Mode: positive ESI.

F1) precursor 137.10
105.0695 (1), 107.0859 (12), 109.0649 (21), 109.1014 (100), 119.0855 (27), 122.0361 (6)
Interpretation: Unknown. Retention 3.8 min.

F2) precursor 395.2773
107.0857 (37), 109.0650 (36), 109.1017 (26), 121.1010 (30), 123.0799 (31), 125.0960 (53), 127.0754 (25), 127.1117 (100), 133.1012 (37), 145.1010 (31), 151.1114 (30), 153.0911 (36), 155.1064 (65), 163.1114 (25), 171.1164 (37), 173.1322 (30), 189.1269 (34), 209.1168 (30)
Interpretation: Small ions: 173.1322 C13H17+, 171.1164 C13H15+, 163.1114 C11H15O+, 155.1064 C9H15O2+, 151.1114 C10H15O+, 145.1010 C11H13+, 133.1012 C10H13+, 127.1117 C8H15O+, 127.0754 C7H11O2+, 125.0960 C8H13O+, 121.1010 C9H13+, 109.1017 C8H13+, 109.0650 C7H9O+, 107.0857 C8H11+. Retention 3.7 min.

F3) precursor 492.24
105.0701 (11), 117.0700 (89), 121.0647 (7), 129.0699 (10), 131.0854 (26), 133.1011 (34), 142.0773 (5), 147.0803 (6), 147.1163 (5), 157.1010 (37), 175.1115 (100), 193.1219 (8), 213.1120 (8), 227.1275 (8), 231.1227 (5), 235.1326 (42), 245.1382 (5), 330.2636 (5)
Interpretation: Small ions: 157.1010 C12H13+, 133.1011 C10H13+, 131.0854 C10H11+, 129.0699 C10H9+, 121.0647 C8H9O+, 117.0700 C9H9+, 105.0701 C8H9+. Retention 3.8 min.

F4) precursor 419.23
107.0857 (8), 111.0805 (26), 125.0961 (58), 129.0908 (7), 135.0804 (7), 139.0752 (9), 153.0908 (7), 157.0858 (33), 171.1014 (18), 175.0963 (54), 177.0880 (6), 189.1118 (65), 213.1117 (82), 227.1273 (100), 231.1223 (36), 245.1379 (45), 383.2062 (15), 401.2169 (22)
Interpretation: Small ions: 171.1014 C9H15O3+, 157.0858 C8H13O3+, 135.0804 C9H11O+, 129.0908 C7H13O2+, 125.0961 C8H13O+, 111.0805 C7H11O+, 107.0857 C8H11+. Retention 3.7 min.

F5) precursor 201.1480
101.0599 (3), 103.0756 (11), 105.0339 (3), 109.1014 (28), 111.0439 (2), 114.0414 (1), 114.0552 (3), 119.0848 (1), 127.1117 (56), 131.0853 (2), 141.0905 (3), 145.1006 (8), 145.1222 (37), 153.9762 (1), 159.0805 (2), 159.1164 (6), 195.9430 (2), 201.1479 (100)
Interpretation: Small ions: 145.1222 C8H17O2+, 127.1117 C8H15O+, 109.1014 C8H13+, 103.0756 C5H11O2+. Retention 3.7 min.

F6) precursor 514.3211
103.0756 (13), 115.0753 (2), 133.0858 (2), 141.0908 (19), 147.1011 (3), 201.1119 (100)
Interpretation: Small ions: 141.0908 C8H13O2+, 103.0756 C5H11O2+. Retention 3.7 min.

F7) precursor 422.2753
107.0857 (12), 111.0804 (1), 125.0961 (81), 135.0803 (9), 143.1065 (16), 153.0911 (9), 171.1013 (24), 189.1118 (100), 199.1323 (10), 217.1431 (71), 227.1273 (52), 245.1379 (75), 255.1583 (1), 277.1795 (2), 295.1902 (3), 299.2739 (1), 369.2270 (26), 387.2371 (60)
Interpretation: Small ions: 171.1013 C9H15O3+, 143.1065 C8H15O2+, 135.0803 C9H11O+, 125.0961 C8H13O+, 107.0857 C8H11+. Retention 3.7 min.

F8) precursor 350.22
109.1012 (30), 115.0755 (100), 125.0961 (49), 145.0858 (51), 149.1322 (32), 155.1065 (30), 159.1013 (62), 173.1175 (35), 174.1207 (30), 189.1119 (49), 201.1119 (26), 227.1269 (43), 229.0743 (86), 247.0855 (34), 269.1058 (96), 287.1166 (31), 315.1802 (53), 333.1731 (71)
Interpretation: Small ions: 173.1175 C9H17O3+, 159.1013 C8H15O3+, 155.1065 C9H15O2+, 149.1322 C11H17+, 145.0858 C7H13O3+, 125.0961 C8H13O+, 115.0755 C6H11O2+, 109.1012 C8H13+. Retention 3.8 min.

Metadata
Organisms in the study include: Homo sapiens, Felis catus
Acquired on: qExactive
Extract: 70% methanol swab extract
Method: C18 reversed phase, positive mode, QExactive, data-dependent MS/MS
Dataset: Fermentation Festival Samples GNPS
